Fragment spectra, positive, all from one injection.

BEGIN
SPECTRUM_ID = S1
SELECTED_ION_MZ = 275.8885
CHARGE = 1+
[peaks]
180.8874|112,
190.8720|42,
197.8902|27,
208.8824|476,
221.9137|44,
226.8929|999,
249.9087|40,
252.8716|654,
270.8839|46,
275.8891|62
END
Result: Reads as inorganic or metal-containing ion. Elutes at 5.5 min.

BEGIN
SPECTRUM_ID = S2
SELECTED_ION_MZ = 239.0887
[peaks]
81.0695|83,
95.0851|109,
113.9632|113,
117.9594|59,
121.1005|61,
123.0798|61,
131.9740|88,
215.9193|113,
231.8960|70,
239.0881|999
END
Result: Tentative composition C10H16NaO5+. This ion alone may not settle the call. Elutes at 5.6 min.

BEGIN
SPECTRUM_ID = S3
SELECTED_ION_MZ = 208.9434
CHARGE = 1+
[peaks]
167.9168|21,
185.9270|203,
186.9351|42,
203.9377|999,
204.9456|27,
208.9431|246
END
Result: Reads as inorganic or metal-containing ion. Elutes at 5.6 min.

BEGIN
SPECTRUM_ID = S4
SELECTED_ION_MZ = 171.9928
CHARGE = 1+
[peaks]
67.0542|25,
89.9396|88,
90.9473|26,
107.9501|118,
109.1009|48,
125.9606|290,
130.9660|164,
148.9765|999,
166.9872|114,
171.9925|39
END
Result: Reads as inorganic or metal-containing ion. Elutes at 5.7 min.

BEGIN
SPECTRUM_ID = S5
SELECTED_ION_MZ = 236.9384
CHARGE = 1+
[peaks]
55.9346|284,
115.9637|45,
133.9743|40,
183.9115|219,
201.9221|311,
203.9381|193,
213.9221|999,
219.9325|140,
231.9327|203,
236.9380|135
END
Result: Reads as inorganic or metal-containing ion. Elutes at 5.7 min.

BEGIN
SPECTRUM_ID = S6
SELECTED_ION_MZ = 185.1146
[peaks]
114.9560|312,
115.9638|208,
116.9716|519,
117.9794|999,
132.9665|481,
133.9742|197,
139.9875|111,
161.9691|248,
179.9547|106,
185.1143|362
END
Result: Reads as inorganic or metal-containing ion. Elutes at 5.7 min.

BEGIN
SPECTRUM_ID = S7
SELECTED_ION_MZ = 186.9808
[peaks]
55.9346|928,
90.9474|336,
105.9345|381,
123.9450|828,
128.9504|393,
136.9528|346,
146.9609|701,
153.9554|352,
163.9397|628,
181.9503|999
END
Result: Reads as inorganic or metal-containing ion. Elutes at 5.7 min.

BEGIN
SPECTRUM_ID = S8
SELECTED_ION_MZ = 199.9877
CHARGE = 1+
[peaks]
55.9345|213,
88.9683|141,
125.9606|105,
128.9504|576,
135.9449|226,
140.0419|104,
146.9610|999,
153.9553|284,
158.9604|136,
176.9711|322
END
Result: Reads as inorganic or metal-containing ion. Elutes at 5.7 min.

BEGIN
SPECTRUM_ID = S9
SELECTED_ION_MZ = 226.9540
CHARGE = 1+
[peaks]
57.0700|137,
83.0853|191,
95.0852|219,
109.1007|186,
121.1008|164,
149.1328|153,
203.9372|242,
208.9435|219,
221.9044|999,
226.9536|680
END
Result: Losses from the precursor: H2O to 208.9435. No formula scored well. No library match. Elutes at 5.7 min.

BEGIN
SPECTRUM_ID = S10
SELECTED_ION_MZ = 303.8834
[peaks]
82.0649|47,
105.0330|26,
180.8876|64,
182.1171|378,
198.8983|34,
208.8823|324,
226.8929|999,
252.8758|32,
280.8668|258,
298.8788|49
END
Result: Reads as inorganic or metal-containing ion. Elutes at 5.7 min.

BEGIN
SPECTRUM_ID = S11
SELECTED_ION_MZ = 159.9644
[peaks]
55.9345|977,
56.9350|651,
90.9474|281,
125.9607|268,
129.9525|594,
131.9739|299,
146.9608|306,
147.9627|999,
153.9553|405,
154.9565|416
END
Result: Reads as inorganic or metal-containing ion. Elutes at 5.8 min.

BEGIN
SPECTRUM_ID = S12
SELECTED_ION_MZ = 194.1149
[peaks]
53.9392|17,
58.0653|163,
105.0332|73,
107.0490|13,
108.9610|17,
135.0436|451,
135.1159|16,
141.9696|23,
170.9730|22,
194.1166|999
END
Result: C11H16NO2+; most likely C11H15NO2 as [M+H]+. No structure assigned. Elutes at 5.8 min.
Chance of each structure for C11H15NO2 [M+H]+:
  Butyl 4-aminobenzoate, CCCCOC(=O)c1ccc(N)cc1: 0.26
  none of these: 0.74
Assigned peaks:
  194.1166 = C11H16NO2+ precursor
  135.0436 = C8H7O2+ (loss of C3H9N)
  105.0332 = C7H5O+ (loss of C4H11NO)
  58.0653 = C3H8N+

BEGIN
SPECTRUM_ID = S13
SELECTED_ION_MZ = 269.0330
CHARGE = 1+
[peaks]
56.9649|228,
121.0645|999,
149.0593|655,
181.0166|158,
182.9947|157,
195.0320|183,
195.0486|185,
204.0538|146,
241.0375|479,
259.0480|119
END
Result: Probably not a sample metabolite as such: calcium adduct ion, CaC10H13O6+. Elutes at 5.8 min.

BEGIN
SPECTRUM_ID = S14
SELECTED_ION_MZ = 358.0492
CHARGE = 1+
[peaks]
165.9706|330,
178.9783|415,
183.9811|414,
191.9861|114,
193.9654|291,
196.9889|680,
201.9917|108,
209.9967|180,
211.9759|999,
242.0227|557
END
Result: Probably not a sample metabolite as such: iron adduct ion, FeC17H18O5+. Elutes at 5.8 min.

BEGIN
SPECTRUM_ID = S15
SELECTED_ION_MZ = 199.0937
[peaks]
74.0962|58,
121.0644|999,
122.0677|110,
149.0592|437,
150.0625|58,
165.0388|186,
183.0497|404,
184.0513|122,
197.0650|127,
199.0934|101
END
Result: Tentative composition C8H16NaO4+. This ion alone may not settle the call. Much of the strong signal is not assigned to this ion. Elutes at 5.8 min.

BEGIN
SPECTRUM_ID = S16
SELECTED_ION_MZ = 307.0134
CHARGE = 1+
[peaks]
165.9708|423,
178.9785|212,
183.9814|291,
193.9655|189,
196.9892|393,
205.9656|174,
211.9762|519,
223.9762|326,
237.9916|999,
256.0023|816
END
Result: Reads as inorganic or metal-containing ion. Elutes at 5.9 min.

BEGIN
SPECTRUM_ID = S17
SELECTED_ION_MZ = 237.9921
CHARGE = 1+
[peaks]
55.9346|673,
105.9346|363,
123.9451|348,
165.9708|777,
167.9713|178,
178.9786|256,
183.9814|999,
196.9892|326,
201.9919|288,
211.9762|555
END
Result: Reads as inorganic or metal-containing ion. Elutes at 5.9 min.

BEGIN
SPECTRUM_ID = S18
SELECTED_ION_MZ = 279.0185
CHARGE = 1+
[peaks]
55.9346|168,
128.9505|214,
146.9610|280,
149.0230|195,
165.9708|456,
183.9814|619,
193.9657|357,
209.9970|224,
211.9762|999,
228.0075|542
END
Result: Reads as inorganic or metal-containing ion. Elutes at 5.9 min.

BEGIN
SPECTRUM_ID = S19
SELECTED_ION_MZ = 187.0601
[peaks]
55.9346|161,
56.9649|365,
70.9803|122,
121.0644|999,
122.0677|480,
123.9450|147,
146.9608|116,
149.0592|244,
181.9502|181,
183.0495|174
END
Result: No formula scored well. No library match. Elutes at 5.9 min.

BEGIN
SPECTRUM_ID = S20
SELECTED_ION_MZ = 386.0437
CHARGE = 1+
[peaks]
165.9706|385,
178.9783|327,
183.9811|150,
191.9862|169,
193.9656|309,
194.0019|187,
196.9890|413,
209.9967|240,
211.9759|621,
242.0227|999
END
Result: Probably not a sample metabolite as such: iron adduct ion, FeC18H18O6+. Elutes at 5.9 min.

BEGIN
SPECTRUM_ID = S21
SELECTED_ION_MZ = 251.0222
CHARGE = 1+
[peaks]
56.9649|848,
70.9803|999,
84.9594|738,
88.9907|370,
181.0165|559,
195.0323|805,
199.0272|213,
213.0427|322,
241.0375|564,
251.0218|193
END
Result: Probably not a sample metabolite as such: calcium adduct ion, CaC10H11O5+. Elutes at 5.9 min.

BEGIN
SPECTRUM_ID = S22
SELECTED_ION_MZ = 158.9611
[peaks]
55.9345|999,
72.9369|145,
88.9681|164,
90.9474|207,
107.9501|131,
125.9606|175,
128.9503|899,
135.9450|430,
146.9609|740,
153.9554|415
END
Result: Reads as inorganic or metal-containing ion. Elutes at 5.9 min.

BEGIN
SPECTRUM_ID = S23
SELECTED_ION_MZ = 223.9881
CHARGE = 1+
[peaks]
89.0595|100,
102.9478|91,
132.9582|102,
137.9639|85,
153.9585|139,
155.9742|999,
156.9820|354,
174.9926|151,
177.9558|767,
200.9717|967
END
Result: Reads as inorganic or metal-containing ion. Elutes at 5.9 min.

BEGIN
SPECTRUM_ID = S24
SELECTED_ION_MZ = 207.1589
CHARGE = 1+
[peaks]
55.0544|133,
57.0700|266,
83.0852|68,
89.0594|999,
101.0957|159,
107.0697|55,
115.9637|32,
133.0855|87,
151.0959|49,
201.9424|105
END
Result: [M+H]+ of C10H22O4, probably Triethylene glycol monobutyl ether, CCCCOCCOCCOCCO. Elutes at 6.0 min.
Chance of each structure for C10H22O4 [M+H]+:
  Triethylene glycol monobutyl ether, CCCCOCCOCCOCCO: 0.89
  none of these: 0.11
Assigned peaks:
  151.0959 = C6H15O4+ (*OCCOCCOCCO)
  133.0855 = C6H13O3+ (*CCOCCOCCO)
  107.0697 = C4H11O3+ (*OCCOCCO)
  101.0957 = C6H13O+ (*CCOCCCC)
  89.0594 = C4H9O2+ (*CCOCCO)
  83.0852 = C6H11+
  57.0700 = C4H9+ (*CCCC)
  55.0544 = C4H7+

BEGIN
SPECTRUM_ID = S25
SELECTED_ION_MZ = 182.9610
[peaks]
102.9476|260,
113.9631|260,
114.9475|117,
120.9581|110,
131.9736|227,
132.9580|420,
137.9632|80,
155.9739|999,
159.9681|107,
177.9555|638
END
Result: Reads as inorganic or metal-containing ion. Elutes at 6.1 min.

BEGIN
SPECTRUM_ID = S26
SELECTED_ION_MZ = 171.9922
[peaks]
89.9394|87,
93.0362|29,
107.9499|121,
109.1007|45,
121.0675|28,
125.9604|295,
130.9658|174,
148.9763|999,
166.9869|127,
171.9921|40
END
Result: Reads as inorganic or metal-containing ion. Elutes at 6.1 min.

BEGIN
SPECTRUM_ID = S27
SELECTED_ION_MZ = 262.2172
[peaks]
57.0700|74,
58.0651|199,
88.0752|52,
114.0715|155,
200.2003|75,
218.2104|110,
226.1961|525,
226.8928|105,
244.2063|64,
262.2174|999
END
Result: Losses from the precursor: H2O to 244.2063, 2 H2O to 226.1961. No formula scored well. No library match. Elutes at 6.1 min.

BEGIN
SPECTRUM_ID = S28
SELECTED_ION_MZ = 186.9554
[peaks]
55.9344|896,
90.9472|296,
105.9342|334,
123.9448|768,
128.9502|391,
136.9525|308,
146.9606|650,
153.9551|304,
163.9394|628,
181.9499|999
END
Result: Reads as inorganic or metal-containing ion. Elutes at 6.1 min.

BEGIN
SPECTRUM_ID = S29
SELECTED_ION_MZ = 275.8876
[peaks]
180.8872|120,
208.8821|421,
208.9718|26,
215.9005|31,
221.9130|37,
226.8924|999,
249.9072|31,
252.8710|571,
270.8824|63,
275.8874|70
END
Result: Reads as inorganic or metal-containing ion. Elutes at 6.1 min.

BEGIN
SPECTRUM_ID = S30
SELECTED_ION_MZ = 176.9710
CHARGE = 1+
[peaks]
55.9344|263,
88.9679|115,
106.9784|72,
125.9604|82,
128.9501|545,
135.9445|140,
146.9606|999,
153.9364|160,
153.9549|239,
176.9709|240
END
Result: Reads as inorganic or metal-containing ion. Elutes at 6.2 min.

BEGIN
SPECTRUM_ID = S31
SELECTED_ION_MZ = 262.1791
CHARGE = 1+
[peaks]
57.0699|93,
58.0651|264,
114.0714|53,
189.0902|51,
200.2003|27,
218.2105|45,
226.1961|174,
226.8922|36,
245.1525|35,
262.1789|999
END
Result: Losses from the precursor: NH3 to 245.1525. No formula scored well. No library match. Elutes at 6.2 min.

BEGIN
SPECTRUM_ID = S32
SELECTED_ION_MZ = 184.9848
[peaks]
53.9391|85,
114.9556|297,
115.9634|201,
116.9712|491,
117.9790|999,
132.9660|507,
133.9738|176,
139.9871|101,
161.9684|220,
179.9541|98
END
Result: Reads as inorganic or metal-containing ion. Elutes at 6.2 min.

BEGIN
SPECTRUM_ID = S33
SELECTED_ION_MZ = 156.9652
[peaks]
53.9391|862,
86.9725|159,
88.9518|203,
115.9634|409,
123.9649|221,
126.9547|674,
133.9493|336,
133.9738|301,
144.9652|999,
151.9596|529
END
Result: Reads as inorganic or metal-containing ion. Elutes at 6.2 min.

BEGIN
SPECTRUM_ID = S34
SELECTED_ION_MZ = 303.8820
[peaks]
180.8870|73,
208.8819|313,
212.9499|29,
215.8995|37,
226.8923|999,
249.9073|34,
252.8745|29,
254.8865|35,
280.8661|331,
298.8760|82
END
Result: Reads as inorganic or metal-containing ion. Elutes at 6.2 min.

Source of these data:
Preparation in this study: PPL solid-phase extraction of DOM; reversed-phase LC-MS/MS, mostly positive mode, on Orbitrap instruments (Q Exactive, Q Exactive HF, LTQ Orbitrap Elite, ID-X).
Run type: pooled QC
Method: laboratory 16
Data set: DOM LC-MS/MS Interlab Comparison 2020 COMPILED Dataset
